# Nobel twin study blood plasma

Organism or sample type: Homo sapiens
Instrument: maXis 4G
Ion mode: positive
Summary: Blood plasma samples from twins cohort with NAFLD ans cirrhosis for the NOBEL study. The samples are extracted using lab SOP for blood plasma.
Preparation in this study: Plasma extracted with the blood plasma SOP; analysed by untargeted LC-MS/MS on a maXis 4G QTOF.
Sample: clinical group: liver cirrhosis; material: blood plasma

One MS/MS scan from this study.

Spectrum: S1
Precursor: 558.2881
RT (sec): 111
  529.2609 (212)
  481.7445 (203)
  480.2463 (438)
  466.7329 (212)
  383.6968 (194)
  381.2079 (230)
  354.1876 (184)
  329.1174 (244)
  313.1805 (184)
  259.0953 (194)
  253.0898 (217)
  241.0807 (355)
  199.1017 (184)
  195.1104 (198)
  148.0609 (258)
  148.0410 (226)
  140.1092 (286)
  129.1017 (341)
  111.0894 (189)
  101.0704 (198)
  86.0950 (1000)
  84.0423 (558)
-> By mass alone: 129.1017 C6H13N2O+, 101.0704 C4H9N2O+.
